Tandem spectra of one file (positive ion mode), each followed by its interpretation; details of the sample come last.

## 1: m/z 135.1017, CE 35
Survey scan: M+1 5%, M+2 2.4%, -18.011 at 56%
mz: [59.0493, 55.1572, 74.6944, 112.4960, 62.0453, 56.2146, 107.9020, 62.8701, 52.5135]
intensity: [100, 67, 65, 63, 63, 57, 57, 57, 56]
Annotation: C6H15O3+; most likely C6H14O3 as [M+H]+. No structure assigned. Some main peaks are unassigned, so the spectrum may be mixed. Eluted at 10.2 min.

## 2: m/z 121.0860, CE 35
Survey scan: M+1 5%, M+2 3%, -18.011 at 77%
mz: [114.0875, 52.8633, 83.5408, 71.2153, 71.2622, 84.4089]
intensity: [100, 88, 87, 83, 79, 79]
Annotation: Best ion formula, uncertain: C5H13O3+. A better scan would help confirm this. Some main peaks are unassigned, so the spectrum may be mixed. Eluted at 10.2 min.

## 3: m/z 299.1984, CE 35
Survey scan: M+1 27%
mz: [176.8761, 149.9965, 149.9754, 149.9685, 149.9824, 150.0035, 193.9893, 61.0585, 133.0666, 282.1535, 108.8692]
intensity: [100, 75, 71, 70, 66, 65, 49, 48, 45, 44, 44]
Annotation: Ion formula C15H32KO3+; adduct and structure open. Another ion of the same compound would help confirm this. Some main peaks are unassigned, so the spectrum may be mixed. Eluted at 10.2 min.

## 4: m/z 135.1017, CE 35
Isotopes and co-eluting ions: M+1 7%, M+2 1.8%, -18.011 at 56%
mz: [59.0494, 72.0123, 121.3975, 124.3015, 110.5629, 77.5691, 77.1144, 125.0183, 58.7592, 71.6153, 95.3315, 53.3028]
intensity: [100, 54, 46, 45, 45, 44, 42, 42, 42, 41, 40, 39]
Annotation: C6H15O3+; most likely C6H14O3 as [M+H]+. No structure assigned. Some main peaks are unassigned, so the spectrum may be mixed. Eluted at 10.2 min.

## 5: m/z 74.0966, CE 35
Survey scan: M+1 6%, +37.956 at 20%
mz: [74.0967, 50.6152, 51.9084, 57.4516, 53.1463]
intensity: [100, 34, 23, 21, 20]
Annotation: Ion formula C4H12N+; adduct and structure open. A better scan would help confirm this. Eluted at 10.3 min.

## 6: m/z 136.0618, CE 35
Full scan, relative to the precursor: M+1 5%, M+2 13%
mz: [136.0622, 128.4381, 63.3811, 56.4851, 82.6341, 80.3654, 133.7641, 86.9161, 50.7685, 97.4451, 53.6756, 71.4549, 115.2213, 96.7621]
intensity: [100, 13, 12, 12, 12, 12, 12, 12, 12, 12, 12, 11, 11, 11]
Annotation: Ion formula C5H6N5+; adduct and structure open. A better scan would help confirm this. Some main peaks are unassigned, so the spectrum may be mixed. Eluted at 10.3 min.

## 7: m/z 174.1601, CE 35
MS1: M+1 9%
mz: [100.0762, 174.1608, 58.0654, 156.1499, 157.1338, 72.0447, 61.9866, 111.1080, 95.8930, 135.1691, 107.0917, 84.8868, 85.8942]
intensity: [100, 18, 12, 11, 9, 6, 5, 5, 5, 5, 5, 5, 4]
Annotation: Tentatively N-[3-(3-aminopropylamino)propyl]acetamide, CC(=O)NCCCNCCCN (C8H19N3O, [M+H]+). Likely class: Carboxylic acids and derivatives. Eluted at 10.2 min.
Ranked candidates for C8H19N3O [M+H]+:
- N-[3-(3-aminopropylamino)propyl]acetamide, CC(=O)NCCCNCCCN, p=51%
- something else, p=49%
Peak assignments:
- 174.1608 C8H20N3O+ precursor
- 157.1338 C8H17N2O+ (loss of NH3)
- 156.1499 C8H18N3+ (loss of H2O)
- 100.0762 C5H10NO+ (loss of C3H10N2)
- 72.0447 C3H6NO+
- 58.0654 C3H8N+

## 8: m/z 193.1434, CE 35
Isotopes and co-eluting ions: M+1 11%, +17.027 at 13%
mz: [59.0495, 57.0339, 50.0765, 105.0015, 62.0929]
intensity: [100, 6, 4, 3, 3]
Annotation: C9H21O4+; most likely C9H20O4 as [M+H]+. No structure assigned. Eluted at 10.2 min.
Ranked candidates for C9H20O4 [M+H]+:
- 2-[2-(2-hydroxypropoxy)propoxy]propan-1-ol, CC(O)COC(C)COC(C)CO, p=30%
- CC(CO)OCCCOCCCO (in silico), p=3%
- something else, p=67%
Peak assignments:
- 59.0495 C3H7O+
- 57.0339 C3H5O+

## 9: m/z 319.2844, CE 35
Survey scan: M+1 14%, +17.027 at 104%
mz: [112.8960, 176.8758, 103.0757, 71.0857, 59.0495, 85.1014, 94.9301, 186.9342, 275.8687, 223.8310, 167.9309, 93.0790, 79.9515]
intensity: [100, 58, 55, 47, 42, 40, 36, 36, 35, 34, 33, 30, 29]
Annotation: Best ion formula, uncertain: C18H39O4+. Another ion of the same compound would help confirm this. Some main peaks are unassigned, so the spectrum may be mixed. Eluted at 10.3 min.

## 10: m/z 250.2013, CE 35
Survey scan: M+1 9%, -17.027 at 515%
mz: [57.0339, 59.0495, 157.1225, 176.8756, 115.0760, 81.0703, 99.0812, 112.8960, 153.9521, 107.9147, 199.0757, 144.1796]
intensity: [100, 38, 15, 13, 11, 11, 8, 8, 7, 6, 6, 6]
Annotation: Best ion formula, uncertain: C12H28NO4+. Eluted at 10.1 min.
Ranked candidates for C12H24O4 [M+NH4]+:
- C=CCOCC(C)OCC(C)OCC(C)O, p=31%
- 2-[2-(2-prop-2-enoxypropoxy)propoxy]propan-1-ol, C=CCOC(C)COC(C)COC(C)CO, p=5%
- something else, p=64%
Peak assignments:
- 157.1225 C9H17O2+ (loss of C3H11NO2)
- 115.0760 C6H11O2+
- 99.0812 C6H11O+
- 81.0703 C6H9+
- 59.0495 C3H7O+
- 57.0339 C3H5O+

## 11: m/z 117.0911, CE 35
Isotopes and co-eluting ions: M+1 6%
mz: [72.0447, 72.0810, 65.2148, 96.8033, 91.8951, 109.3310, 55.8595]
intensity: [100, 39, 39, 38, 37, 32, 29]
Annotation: C6H13O2+; most likely C6H12O2 as [M+H]+. No structure assigned. Some main peaks are unassigned, so the spectrum may be mixed. Eluted at 10.2 min.

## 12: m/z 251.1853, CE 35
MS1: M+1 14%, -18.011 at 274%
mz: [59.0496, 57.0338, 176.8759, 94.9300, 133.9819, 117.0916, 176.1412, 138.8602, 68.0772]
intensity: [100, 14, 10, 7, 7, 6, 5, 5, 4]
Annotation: Tentatively Tetrapropylene glycol, CC(O)COC(C)COC(C)COC(C)CO (C12H26O5, [M+H]+). Eluted at 10.2 min.
Ranked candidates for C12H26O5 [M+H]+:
- Tetrapropylene glycol, CC(O)COC(C)COC(C)COC(C)CO, p=52%
- CC(O)COC(C)COCC(C)OCC(C)O, p=6%
- 1-[2-[2-(2-hydroxypropoxy)propoxy]propoxy]propan-2-ol, CC(O)COCC(C)OCC(C)OCC(C)O, p=5%
- CC(O)COCC(C)OC(C)COCC(C)O, p=5%
- 3-[3-[3-(3-hydroxypropoxy)propoxy]propoxy]propan-1-ol, OCCCOCCCOCCCOCCCO, p=5%
- something else, p=27%
Peak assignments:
- 117.0916 C6H13O2+
- 59.0496 C3H7O+
- 57.0338 C3H5O+

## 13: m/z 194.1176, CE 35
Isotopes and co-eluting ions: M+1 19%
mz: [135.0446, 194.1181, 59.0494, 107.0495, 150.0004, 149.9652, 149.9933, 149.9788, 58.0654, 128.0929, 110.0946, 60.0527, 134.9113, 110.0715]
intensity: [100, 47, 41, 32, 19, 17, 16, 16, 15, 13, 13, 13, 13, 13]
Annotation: C11H16NO2+; most likely C11H15NO2 as [M+H]+. No structure assigned. Eluted at 10.3 min.

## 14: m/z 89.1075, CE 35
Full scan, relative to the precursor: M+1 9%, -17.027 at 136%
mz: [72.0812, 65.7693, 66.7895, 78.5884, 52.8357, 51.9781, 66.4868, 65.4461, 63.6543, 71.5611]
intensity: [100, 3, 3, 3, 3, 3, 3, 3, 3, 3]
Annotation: C4H13N2+; most likely C4H12N2 as [M+H]+. No structure assigned. Likely class: Organonitrogen compounds. Eluted at 10.2 min.
Ranked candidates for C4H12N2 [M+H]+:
- Putrescine, NCCCCN, p=16%
- 1,1-Dimethylethylenediamine, CN(C)CCN, p=5%
- N-Ethylethylenediamine, CCNCCN, p=5%
- 3-aminopropyl(methanidyl)azanium, [CH2-][NH2+]CCCN, p=4%
- something else, p=70%
Peak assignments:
- 72.0812 C4H10N+ (loss of NH3)

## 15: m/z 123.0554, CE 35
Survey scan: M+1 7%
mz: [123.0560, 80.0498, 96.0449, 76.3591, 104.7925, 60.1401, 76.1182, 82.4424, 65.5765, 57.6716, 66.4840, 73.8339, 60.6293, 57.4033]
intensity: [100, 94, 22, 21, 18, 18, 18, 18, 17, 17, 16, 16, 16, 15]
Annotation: [M+H]+ of C6H6N2O; a weak lead is Nicotinamide, NC(=O)c1cccnc1 or something close to it. Eluted at 10.2 min.

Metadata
Organism: Vibrio cholerae
MS platform: Thermo Fusion Orbitrap
Strain: N16961 background
Method: hilic pos
Material: bacterial cells
Sample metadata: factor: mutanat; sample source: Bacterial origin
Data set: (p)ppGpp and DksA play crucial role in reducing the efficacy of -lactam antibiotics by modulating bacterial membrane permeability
